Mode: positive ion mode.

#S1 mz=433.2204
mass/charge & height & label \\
159.1151 & 38 &  \\
171.1158 & 34 & C13H15+ \\
185.0952 & 27 & C13H13O+ \\
185.1318 & 28 & C14H17+ \\
189.1269 & 33 & C13H17O+ \\
267.1722 & 27 & C19H23O+ \\
273.1489 & 35 &  \\
281.1524 & 36 & C19H21O2+ \\
295.1687 & 44 & C20H23O2+ \\
309.1832 & 30 & C21H25O2+ \\
313.1780 & 50 & C20H25O3+ \\
323.1643 & 41 &  \\
327.1590 & 33 & C20H23O4+ \\
341.1756 & 49 &  \\
355.1907 & 35 &  \\
359.2233 & 27 &  \\
373.2016 & 42 &  \\
383.1833 & 29 & C23H27O5+ (loss of CH6O2) \\
397.1618 & 52 &  \\
397.1992 & 34 & C24H29O5+ (loss of 2 H2O) \\
401.1927 & 63 & C23H29O6+ (loss of CH4O) \\
433.2228 & 1000 & C24H33O7+ (precursor) \\
-> Ion formula probably C24H33O7+. Estimated probability 0.89. Elutes at 554 s.

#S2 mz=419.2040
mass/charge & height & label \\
253.1578 & 15 & C18H21O+ \\
267.1358 & 18 & C18H19O2+ \\
271.1315 & 16 & C17H19O3+ \\
281.1526 & 20 & C19H21O2+ \\
285.1477 & 15 & C18H21O3+ \\
295.1676 & 15 & C20H23O2+ \\
299.1627 & 20 & C19H23O3+ \\
309.1473 & 18 & C20H21O3+ \\
313.1414 & 16 & C19H21O4+ \\
323.1637 & 18 & C21H23O3+ (loss of C2H8O4) \\
327.1577 & 30 & C20H23O4+ (loss of C3H8O3) \\
341.1734 & 33 & C21H25O4+ (loss of C2H6O3) \\
345.1672 & 20 & C20H25O5+ (loss of C3H6O2) \\
355.1534 & 15 & C21H23O5+ (loss of C2H8O2) \\
355.1888 & 18 & C22H27O4+ (loss of CH2O2 + H2O) \\
359.1517 & 16 &  \\
359.1881 & 30 &  \\
369.1694 & 25 & C22H25O5+ (loss of CH6O2) \\
387.1778 & 35 & C22H27O6+ (loss of CH4O) \\
401.1901 & 21 &  \\
407.9974 & 15 &  \\
419.2054 & 1000 & C23H31O7+ (precursor) \\
-> Ion formula probably C23H31O7+. A better scan would help confirm this. Estimated probability 0.82. Elutes at 507 s.
Candidates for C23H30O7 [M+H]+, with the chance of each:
  11% Picrasin B acetate, COC1=C(C)C2CC(=O)OC3CC4C(C)CC(OC(C)=O)C(=O)C4(C)C(C1=O)C32C
  89% none of these

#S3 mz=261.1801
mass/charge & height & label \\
59.0362 & 125 &  \\
72.0439 & 511 & C3H6NO+ \\
83.0849 & 46 & C6H11+ \\
86.0595 & 288 & C4H8NO+ \\
95.0852 & 45 & C7H11+ \\
97.1007 & 39 &  \\
98.0721 & 311 &  \\
100.0752 & 189 & C5H10NO+ \\
101.0831 & 40 &  \\
114.0908 & 313 & C6H12NO+ \\
115.0985 & 106 &  \\
128.1065 & 861 & C7H14NO+ \\
142.1222 & 779 & C8H16NO+ \\
156.1377 & 196 & C9H18NO+ \\
161.1320 & 42 &  \\
163.1478 & 94 &  \\
168.1506 & 59 &  \\
181.1581 & 61 &  \\
185.1768 & 1000 &  \\
198.1847 & 79 &  \\
201.1269 & 56 &  \\
261.1829 & 164 &  \\
-> C12H25N2O4+; most likely C12H24N2O4 as [M+H]+. No structure assigned. Estimated probability 0.88. Elutes at 517 s.

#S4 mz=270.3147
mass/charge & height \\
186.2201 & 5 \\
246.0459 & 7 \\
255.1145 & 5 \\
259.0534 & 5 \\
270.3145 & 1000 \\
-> Composition C18H40N+; not identified further. Elutes at 513 s.

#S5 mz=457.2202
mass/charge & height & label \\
189.0909 & 26 & C12H13O2+ \\
239.1077 & 24 &  \\
269.1521 & 27 & C18H21O2+ \\
285.1469 & 24 & C18H21O3+ \\
291.1754 & 25 &  \\
293.1524 & 27 & C20H21O2+ \\
299.1655 & 26 &  \\
309.1493 & 31 &  \\
337.1418 & 30 & C21H21O4+ \\
337.1781 & 35 & C22H25O3+ \\
337.2170 & 28 &  \\
351.1575 & 27 & C22H23O4+ \\
351.1958 & 24 &  \\
383.1841 & 32 & C23H27O5+ (loss of C3H6O2) \\
397.1998 & 34 & C24H29O5+ (loss of C2H4O2) \\
397.2385 & 31 &  \\
398.3263 & 34 &  \\
413.2321 & 41 & C25H33O5+ (loss of CO2) \\
425.1934 & 48 & C25H29O6+ (loss of CH4O) \\
439.2086 & 26 & C26H31O6+ (loss of H2O) \\
439.2489 & 35 &  \\
457.2224 & 1000 & C26H33O7+ (precursor) \\
-> C26H33O7+; most likely C26H32O7 as [M+H]+. No structure assigned. Estimated probability 0.78. Elutes at 533 s.
Candidates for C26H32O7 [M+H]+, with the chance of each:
  38% Berkeleydione, C=C1C2(C)CC3C(C)=C4CC(=O)OC(C)(C)C4=CCC3(C)C1(C(=O)OC)C(=O)C(C)(O)C2=O
  7% Dhilirolide F, C=C1C2(C)CC3C(C)=C4CC(=O)OC(C)(C)C4=CCC3(C)C1(C(=O)OC)C(O)(C(C)=O)C2=O
  55% none of these

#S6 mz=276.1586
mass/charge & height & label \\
220.0950 & 7 & C12H14NO3+ (loss of C4H8) \\
261.1256 & 6 &  \\
276.1583 & 1000 & C16H22NO3+ (precursor) \\
-> C16H22NO3+; most likely C16H21NO3 as [M+H]+. No structure assigned. Estimated probability 0.79. Elutes at 552 s.

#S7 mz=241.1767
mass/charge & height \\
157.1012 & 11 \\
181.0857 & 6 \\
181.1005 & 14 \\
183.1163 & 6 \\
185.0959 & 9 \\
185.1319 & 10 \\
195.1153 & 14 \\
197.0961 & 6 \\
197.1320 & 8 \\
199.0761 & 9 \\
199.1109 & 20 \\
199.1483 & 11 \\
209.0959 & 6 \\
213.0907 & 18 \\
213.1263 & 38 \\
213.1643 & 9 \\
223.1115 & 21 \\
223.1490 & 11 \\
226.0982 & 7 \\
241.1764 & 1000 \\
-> Composition C12H26NaO3+; not identified further. Another ion of the same compound would help confirm this. Elutes at 537 s.

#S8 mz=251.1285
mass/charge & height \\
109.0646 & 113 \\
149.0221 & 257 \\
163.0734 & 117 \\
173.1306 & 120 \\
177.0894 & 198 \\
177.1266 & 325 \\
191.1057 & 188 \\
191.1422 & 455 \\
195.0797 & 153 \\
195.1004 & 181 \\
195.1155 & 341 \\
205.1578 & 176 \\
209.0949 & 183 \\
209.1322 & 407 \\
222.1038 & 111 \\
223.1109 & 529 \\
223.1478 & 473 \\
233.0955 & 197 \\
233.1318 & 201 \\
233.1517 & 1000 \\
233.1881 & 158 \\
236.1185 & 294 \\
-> Composition C14H19O4+; not identified further. A better scan would help confirm this. Elutes at 548 s.

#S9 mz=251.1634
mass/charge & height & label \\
121.1004 & 9 & C9H13+ \\
135.0791 & 5 & C9H11O+ \\
153.0896 & 7 & C9H13O2+ (loss of C6H10O) \\
163.1461 & 7 &  \\
173.1314 & 11 & C13H17+ (loss of C2H6O3) \\
177.0903 & 9 & C11H13O2+ (loss of C4H10O) \\
191.1421 & 83 & C13H19O+ (loss of C2H4O2) \\
195.0996 & 11 &  \\
209.1309 & 5 &  \\
209.1516 & 16 &  \\
223.1110 & 13 &  \\
223.1470 & 10 &  \\
251.1626 & 1000 & C15H23O3+ (precursor) \\
-> C15H23O3+; most likely C15H22O3 as [M+H]+. No structure assigned. Estimated probability 0.89. Elutes at 546 s.

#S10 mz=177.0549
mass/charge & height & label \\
121.1007 & 43 &  \\
131.0852 & 59 &  \\
135.0799 & 60 &  \\
135.1168 & 45 &  \\
149.0227 & 1000 & C8H5O3+ (loss of C2H4) \\
149.0591 & 63 & C9H9O2+ (loss of CO) \\
149.0955 & 99 &  \\
153.9367 & 175 &  \\
159.0800 & 56 &  \\
171.9486 & 52 &  \\
-> Ion formula probably C10H9O3+. Estimated probability 0.57. Elutes at 549 s.
Candidates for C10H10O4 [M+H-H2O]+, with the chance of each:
  12% Monoethyl phthalate, CCOC(=O)c1ccccc1C(=O)O
  88% none of these

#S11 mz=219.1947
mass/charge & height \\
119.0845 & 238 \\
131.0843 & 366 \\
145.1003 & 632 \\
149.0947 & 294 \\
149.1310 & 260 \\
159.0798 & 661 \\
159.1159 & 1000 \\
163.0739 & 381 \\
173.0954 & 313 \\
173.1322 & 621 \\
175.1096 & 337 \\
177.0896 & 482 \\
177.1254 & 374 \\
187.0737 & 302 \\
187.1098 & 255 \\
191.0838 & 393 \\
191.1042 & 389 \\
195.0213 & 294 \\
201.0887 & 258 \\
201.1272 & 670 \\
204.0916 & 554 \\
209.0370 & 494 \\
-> Ion formula probably C12H27O3+. A better scan would help confirm this. Elutes at 538 s.

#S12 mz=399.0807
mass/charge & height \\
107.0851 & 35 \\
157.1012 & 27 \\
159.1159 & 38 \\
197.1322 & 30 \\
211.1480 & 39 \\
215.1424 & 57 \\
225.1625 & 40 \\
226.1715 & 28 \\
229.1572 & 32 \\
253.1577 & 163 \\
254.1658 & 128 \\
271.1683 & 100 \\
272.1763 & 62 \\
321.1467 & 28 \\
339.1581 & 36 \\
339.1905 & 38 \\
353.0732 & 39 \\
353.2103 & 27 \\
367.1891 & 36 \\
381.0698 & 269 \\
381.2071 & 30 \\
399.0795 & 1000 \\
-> Precursor loses H2O to 381.0698. Fragments with one fitting formula: 159.1159 C12H15+, 157.1012 C12H13+, 107.0851 C8H11+. Elutes at 525 s.

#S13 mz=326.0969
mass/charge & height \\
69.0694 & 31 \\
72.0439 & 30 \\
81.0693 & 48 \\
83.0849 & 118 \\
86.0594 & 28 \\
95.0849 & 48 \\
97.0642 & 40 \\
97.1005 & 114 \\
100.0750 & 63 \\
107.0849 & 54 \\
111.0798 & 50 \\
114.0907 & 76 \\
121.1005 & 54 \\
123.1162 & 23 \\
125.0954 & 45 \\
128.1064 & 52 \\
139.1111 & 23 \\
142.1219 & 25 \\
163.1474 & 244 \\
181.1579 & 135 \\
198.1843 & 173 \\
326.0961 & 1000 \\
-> Fragments with one fitting formula: 128.1064 C7H14NO+, 125.0954 C8H13O+, 123.1162 C9H15+, 121.1005 C9H13+, 114.0907 C6H12NO+, 111.0798 C7H11O+, 107.0849 C8H11+, 100.0750 C5H10NO+, 97.1005 C7H13+, 97.0642 C6H9O+, 95.0849 C7H11+, 86.0594 C4H8NO+, 83.0849 C6H11+, 81.0693 C6H9+, 72.0439 C3H6NO+, 69.0694 C5H9+. Elutes at 557 s.

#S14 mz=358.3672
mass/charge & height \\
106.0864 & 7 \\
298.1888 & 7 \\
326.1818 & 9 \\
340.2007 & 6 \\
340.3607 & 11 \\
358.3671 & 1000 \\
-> Composition C22H48NO2+; not identified further. Elutes at 566 s.

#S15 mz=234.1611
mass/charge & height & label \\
69.0694 & 19 & C5H9+ \\
81.0694 & 32 & C6H9+ \\
83.0850 & 89 & C6H11+ \\
86.0595 & 18 & C4H8NO+ \\
95.0850 & 26 & C7H11+ \\
97.0642 & 29 & C6H9O+ \\
97.1006 & 82 & C7H13+ \\
100.0751 & 47 & C5H10NO+ \\
107.0849 & 37 & C8H11+ \\
109.1006 & 19 & C8H13+ \\
111.0798 & 44 & C7H11O+ \\
114.0907 & 58 & C6H12NO+ \\
121.1006 & 36 & C9H13+ \\
123.1163 & 18 & C9H15+ \\
125.0956 & 32 & C8H13O+ \\
128.1064 & 39 & C7H14NO+ \\
139.1113 & 17 &  \\
142.1221 & 25 & C8H16NO+ (loss of C4H9Cl) \\
163.1475 & 226 &  \\
181.1580 & 131 &  \\
198.1845 & 193 & C12H24NO+ (loss of HCl) \\
234.1610 & 1000 & C12H25ClNO+ (precursor) \\
-> Ion formula probably C12H25ClNO+. A better scan would help confirm this. Estimated probability 0.75. Elutes at 528 s.

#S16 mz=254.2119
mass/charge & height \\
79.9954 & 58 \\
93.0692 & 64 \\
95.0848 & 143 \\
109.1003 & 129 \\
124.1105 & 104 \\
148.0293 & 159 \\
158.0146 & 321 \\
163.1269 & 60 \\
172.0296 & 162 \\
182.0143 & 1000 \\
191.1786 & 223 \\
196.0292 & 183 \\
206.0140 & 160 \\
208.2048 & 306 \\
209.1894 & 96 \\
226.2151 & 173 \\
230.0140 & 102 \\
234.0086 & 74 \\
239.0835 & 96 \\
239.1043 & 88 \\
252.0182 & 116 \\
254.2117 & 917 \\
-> Composition C15H28NO2+; not identified further. A better scan would help confirm this. Elutes at 543 s.

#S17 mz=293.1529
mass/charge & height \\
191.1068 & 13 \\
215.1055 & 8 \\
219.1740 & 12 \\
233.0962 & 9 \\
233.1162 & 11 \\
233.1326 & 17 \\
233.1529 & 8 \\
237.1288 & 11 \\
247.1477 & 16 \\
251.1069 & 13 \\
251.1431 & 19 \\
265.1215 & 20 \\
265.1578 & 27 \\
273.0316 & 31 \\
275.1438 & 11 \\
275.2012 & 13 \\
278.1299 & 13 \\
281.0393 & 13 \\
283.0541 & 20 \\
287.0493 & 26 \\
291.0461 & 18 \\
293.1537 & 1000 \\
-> Ion formula probably C20H21O2+. Elutes at 555 s.

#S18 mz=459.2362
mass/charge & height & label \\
121.0998 & 483 & C9H13+ \\
217.1214 & 479 & C14H17O2+ \\
271.1297 & 490 &  \\
279.1347 & 509 &  \\
313.1770 & 517 &  \\
321.1839 & 572 & C22H25O2+ \\
323.1632 & 562 & C21H23O3+ \\
335.1985 & 476 & C23H27O2+ \\
339.1579 & 555 & C21H23O4+ \\
349.1775 & 528 & C23H25O3+ \\
363.2292 & 483 & C25H31O2+ (loss of CH4O5) \\
367.1511 & 467 &  \\
367.1915 & 641 &  \\
381.2041 & 717 & C24H29O4+ (loss of C2H6O3) \\
385.1991 & 917 & C23H29O5+ (loss of C3H6O2) \\
391.1892 & 554 & C25H27O4+ (loss of CH8O3) \\
399.2170 & 647 &  \\
415.2080 & 564 & C24H31O6+ (loss of C2H4O) \\
423.1740 & 504 &  \\
427.1703 & 1000 &  \\
427.2116 & 815 &  \\
441.2266 & 733 & C26H33O6+ (loss of H2O) \\
-> Composition C26H35O7+; not identified further. Estimated probability 0.97. Elutes at 539 s.
Candidates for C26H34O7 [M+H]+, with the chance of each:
  15% COC(=O)C12C(=O)C(C)(O)C(=O)C1(C)C(C)=CC1C3(C)CCC(=O)C(C)(C)C3C(=O)CC12C
  12% Berkeleyone B, C=C1C2(C)CC3C4(C)CCC(=O)OC(C)(C)C4=CCC3(C)C1(C(=O)OC)C(=O)C(C)(O)C2=O
  4% Berkeleytrione, C=C1C2(C)CC3C4(C)C(=CCC3(C)C1(C(=O)OC)C(=O)C(C)(O)C2=O)C(C)(C)C(=O)CC4O
  69% none of these

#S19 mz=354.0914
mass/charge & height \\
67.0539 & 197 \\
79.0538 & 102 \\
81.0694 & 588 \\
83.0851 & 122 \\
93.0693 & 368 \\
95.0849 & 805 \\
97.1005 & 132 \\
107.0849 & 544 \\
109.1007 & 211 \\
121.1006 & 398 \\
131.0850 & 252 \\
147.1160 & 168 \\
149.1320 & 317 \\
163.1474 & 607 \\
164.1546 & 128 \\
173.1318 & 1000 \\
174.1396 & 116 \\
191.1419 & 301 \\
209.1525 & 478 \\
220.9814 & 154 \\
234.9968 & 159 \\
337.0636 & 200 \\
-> Ranked ion formulas (unconfirmed): C17H21ClNO3S+ 0.38. Precursor loses NH3 to 337.0636. Fragments with one fitting formula: 149.1320 C11H17+, 147.1160 C11H15+, 131.0850 C10H11+, 121.1006 C9H13+, 109.1007 C8H13+, 107.0849 C8H11+, 97.1005 C7H13+, 95.0849 C7H11+, 93.0693 C7H9+, 83.0851 C6H11+, 81.0694 C6H9+, 79.0538 C6H7+, 67.0539 C5H7+. Elutes at 517 s.

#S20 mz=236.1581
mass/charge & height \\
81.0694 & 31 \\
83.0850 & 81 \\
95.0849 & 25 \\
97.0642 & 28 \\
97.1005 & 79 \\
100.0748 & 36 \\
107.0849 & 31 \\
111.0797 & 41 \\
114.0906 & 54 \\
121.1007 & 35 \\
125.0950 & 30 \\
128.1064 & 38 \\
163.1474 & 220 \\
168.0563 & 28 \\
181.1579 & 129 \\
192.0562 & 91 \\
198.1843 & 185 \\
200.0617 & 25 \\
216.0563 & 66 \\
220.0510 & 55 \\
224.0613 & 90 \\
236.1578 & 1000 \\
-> Fragments with one fitting formula: 163.1474 C12H19+, 128.1064 C7H14NO+, 114.0906 C6H12NO+. Elutes at 529 s.

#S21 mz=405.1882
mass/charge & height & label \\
253.1205 & 33 & C17H17O2+ \\
267.1372 & 40 & C18H19O2+ \\
285.1473 & 48 & C18H21O3+ \\
295.1693 & 30 &  \\
309.1475 & 38 & C20H21O3+ (loss of C2H8O4) \\
309.1844 & 34 & C21H25O2+ (loss of CH4O5) \\
313.1432 & 67 & C19H21O4+ (loss of C3H8O3) \\
313.1789 & 39 & C20H25O3+ (loss of C2H4O4) \\
327.1580 & 59 & C20H23O4+ (loss of C2H6O3) \\
327.1941 & 45 & C21H27O3+ (loss of CH2O4) \\
331.1537 & 44 & C19H23O5+ (loss of C3H6O2) \\
341.1736 & 29 & C21H25O4+ (loss of CH2O2 + H2O) \\
345.1704 & 88 &  \\
355.1533 & 38 & C21H23O5+ (loss of CH6O2) \\
355.1897 & 46 &  \\
359.1871 & 30 &  \\
361.1982 & 30 & C21H29O5+ (loss of CO2) \\
373.1636 & 89 & C21H25O6+ (loss of CH4O) \\
373.2016 & 36 &  \\
387.1797 & 50 & C22H27O6+ (loss of H2O) \\
387.2181 & 35 &  \\
405.1880 & 1000 & C22H29O7+ (precursor) \\
-> C22H29O7+; most likely C22H28O7 as [M+H]+. No structure assigned. Estimated probability 0.86. Elutes at 507 s.

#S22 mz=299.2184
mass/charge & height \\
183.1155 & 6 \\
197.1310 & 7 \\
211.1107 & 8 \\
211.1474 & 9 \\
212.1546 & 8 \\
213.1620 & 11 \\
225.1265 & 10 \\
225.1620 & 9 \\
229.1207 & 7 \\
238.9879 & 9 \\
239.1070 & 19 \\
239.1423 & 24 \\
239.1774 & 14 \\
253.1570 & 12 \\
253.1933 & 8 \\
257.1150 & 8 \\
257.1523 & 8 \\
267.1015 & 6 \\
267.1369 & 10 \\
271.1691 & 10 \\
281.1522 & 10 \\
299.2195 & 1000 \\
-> Composition C15H32NaO4+; not identified further. Another ion of the same compound would help confirm this. Elutes at 544 s.

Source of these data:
Source given for the study: environmental samples
MS platform: Q Exactive
Run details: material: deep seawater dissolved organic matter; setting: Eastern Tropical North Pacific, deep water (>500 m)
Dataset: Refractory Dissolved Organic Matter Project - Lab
Tags: dissolved organic matter
